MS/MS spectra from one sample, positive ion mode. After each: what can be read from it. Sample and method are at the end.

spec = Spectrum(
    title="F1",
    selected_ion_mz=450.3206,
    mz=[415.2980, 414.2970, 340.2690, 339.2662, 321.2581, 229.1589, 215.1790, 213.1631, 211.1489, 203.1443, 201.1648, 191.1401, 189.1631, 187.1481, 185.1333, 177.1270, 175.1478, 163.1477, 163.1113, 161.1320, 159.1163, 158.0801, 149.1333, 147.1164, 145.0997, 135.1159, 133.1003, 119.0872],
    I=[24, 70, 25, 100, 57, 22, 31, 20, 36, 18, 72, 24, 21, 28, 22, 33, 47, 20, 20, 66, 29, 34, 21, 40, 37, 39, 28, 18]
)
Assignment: Ion formula C26H44NO5+; adduct and structure open. Likely class: Steroids and steroid derivatives. This scan alone may not settle the call. Confidence 0.98. RT = 7.4 min.
Peaks: 321.2581: C24H33+ | 229.1589: C16H21O+ | 215.1790: C16H23+ | 213.1631: C16H21+ | 211.1489: C16H19+ | 189.1631: C14H21+ | 187.1481: C14H19+ | 185.1333: C14H17+ | 177.1270: C12H17O+ | 175.1478: C13H19+ | 163.1477: C12H19+ | 163.1113: C11H15O+ | 161.1320: C12H17+ | 159.1163: C12H15+ | 149.1333: C11H17+ | 147.1164: C11H15+ | 135.1159: C10H15+ | 133.1003: C10H13+

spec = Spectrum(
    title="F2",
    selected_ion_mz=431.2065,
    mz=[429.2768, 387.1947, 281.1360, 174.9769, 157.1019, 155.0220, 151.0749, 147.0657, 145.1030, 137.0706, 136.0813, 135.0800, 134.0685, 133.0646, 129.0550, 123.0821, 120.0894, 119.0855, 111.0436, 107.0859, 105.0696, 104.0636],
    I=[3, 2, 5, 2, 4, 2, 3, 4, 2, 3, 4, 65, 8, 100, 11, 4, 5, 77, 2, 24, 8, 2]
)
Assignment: Best ion formula, uncertain: C24H31O7+. Confidence 0.58. RT = 7.6 min.
Peaks: 157.1019: C12H13+ | 135.0800: C9H11O+ | 133.0646: C9H9O+ | 129.0550: C6H9O3+ | 119.0855: C9H11+ | 107.0859: C8H11+ | 105.0696: C8H9+

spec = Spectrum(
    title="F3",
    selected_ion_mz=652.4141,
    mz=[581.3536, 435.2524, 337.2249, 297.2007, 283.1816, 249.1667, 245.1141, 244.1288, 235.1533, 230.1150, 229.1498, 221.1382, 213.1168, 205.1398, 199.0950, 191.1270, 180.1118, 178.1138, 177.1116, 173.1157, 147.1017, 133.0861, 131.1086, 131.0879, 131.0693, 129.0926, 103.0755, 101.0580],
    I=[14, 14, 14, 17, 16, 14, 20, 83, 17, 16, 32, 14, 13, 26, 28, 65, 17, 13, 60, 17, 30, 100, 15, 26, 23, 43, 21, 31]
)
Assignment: Best ion formula, uncertain: C28H62NO15+. This scan alone may not settle the call. RT = 7.4 min

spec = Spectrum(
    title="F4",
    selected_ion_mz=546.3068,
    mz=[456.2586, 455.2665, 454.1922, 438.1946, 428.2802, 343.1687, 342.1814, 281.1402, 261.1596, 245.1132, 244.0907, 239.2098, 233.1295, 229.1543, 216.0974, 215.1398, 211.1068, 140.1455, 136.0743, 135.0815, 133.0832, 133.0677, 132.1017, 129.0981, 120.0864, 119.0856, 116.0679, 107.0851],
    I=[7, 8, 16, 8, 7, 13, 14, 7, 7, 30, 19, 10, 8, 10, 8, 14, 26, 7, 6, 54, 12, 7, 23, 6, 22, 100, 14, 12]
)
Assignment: Best ion formula, uncertain: C30H44NO8+. This scan alone may not settle the call. RT = 7.6 min

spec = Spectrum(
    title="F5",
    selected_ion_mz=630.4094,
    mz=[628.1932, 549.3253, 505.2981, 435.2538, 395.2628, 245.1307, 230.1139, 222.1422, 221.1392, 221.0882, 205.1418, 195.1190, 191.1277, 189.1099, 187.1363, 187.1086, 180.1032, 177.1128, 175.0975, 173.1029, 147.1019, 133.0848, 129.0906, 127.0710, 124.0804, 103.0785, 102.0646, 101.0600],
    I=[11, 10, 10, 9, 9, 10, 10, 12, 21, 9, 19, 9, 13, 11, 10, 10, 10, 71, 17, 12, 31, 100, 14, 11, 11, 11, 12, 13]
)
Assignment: Small ions: 173.1029 C6H13N4O2+, 147.1019 C7H15O3+, 101.0600 C5H9O2+. No confident formula. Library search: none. RT = 7.4 min

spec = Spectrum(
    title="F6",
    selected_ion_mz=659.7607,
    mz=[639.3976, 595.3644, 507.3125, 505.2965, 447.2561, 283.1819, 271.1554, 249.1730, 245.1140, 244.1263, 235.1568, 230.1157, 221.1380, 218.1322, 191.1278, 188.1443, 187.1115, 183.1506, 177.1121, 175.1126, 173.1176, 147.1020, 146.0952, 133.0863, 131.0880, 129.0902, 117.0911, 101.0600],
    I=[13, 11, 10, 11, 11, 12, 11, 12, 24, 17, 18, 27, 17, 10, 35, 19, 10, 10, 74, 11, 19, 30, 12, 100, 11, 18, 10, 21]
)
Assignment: Small ions: 173.1176 C9H17O3+, 147.1020 C7H15O3+, 133.0863 C6H13O3+, 117.0911 C6H13O2+, 101.0600 C5H9O2+. Possible markers: 133.0863 (polyethylene glycol unit). No confident formula. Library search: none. RT = 7.4 min

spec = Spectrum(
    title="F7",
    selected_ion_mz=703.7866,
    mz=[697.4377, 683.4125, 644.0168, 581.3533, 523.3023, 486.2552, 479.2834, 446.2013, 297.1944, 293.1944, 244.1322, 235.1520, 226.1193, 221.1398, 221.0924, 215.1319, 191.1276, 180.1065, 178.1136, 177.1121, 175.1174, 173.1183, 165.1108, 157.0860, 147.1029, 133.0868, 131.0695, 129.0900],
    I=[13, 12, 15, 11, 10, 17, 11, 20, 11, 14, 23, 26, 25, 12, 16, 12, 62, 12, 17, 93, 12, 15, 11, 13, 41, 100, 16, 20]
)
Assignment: Small ions: 157.0860 C8H13O3+. No confident formula. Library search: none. RT = 7.3 min

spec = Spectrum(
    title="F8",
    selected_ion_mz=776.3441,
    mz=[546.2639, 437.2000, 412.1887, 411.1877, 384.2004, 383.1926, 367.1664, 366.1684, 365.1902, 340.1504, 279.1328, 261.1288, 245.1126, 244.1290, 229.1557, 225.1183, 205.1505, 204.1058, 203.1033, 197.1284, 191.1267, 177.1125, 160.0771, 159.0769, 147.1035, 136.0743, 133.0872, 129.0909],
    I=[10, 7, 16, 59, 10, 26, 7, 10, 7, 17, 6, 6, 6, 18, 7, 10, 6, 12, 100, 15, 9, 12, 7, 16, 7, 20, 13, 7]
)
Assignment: Ion C35H50N7O13+, likely [M+H]+ of C35H49N7O13; structure open. Likely class: Polypeptides. Confidence 0.84. RT = 7.3 min.
Peaks: 245.1126: C10H17N2O5+ | 244.1290: C10H18N3O4+ | 229.1557: C11H21N2O3+ | 197.1284: C10H17N2O2+ | 159.0769: C6H11N2O3+ | 136.0743: C6H8N4+• | 129.0909: C7H13O2+

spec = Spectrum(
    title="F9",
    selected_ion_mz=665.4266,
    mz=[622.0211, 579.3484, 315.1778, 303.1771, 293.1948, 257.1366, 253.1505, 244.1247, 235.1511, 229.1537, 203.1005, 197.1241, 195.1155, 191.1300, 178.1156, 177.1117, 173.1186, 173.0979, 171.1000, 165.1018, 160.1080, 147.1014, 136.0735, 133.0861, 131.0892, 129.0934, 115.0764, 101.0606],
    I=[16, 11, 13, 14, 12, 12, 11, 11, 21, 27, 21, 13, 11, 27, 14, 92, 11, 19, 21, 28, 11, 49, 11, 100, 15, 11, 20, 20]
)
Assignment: Small ions: 160.1080 C6H14N3O2+, 133.0861 C6H13O3+. Possible markers: 133.0861 (polyethylene glycol unit). No confident formula. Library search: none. RT = 7.4 min

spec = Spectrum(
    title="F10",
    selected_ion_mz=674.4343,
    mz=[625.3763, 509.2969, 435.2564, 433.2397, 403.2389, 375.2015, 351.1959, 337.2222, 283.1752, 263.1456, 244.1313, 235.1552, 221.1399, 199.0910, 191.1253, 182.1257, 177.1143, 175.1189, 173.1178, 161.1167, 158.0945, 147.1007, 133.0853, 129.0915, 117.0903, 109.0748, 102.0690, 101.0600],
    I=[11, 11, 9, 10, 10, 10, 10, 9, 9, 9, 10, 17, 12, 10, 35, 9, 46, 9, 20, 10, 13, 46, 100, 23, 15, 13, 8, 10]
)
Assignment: Small ions: 173.1178 C9H17O3+, 129.0915 C7H13O2+, 101.0600 C5H9O2+. No confident formula. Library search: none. RT = 7.4 min

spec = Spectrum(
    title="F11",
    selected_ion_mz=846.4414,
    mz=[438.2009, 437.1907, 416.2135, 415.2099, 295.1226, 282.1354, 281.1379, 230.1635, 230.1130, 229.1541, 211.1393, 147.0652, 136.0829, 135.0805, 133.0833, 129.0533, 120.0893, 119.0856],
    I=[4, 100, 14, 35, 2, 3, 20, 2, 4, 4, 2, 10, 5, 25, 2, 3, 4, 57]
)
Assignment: Small ions: 135.0805 C9H11O+, 119.0856 C9H11+. No confident formula. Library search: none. RT = 7.6 min

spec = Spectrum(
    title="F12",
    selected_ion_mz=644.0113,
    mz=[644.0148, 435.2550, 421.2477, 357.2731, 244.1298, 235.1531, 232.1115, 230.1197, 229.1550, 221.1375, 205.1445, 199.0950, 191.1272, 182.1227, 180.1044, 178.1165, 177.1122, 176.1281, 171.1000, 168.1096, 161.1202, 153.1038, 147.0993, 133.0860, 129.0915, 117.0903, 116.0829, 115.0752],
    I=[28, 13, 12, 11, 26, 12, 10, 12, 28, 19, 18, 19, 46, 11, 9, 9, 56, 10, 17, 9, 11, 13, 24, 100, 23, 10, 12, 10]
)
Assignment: Small ions: 133.0860 C6H13O3+, 129.0915 C7H13O2+, 115.0752 C6H11O2+. Possible markers: 133.0860 (polyethylene glycol unit). No confident formula. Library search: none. RT = 7.4 min

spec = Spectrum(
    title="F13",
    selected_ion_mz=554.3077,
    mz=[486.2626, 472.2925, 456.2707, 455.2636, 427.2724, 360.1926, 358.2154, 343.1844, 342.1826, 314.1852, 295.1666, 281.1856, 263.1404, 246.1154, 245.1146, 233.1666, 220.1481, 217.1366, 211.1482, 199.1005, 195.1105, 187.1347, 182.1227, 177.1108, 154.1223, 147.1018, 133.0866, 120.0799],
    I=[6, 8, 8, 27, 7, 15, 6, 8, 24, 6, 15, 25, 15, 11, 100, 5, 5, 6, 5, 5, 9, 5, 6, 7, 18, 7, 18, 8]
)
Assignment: Small ions: 147.1018 C7H15O3+, 133.0866 C6H13O3+, 120.0799 C8H10N+. Possible markers: 133.0866 (polyethylene glycol unit). No confident formula. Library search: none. RT = 7.4 min

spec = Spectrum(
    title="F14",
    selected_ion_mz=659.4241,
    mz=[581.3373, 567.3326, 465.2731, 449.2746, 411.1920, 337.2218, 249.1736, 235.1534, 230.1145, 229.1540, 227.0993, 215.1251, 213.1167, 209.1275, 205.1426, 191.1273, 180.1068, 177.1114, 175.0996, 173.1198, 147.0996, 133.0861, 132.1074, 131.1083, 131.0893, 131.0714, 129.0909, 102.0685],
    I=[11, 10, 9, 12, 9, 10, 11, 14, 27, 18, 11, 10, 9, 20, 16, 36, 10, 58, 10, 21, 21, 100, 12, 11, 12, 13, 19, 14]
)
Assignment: Small ions: 133.0861 C6H13O3+, 129.0909 C7H13O2+. Possible markers: 133.0861 (polyethylene glycol unit). No confident formula. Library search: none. RT = 7.4 min

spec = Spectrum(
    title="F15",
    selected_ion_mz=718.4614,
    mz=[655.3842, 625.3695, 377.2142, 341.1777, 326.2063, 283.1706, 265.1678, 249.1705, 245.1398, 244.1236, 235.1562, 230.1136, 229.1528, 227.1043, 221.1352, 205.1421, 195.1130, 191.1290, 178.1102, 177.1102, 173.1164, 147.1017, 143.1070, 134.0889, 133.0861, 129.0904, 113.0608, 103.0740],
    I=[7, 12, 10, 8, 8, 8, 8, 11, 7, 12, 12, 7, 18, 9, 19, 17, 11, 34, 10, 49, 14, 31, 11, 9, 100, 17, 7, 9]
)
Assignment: Small ions: 147.1017 C7H15O3+, 143.1070 C8H15O2+, 133.0861 C6H13O3+. Possible markers: 133.0861 (polyethylene glycol unit). No confident formula. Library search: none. RT = 7.3 min

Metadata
Source: Cutibacterium acnes
MS platform: maXis
Preparation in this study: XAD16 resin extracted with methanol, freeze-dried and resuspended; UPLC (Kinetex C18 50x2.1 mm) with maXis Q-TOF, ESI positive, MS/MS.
Sample: strain: KPA171202; medium: BHI with XAD16; material: culture XAD16 extract; method: C18 reversed phase, maXis Q-TOF, ESI positive; treatment: monoculture; setting: anaerobic; extract: methanol-water (4:1)
Dataset: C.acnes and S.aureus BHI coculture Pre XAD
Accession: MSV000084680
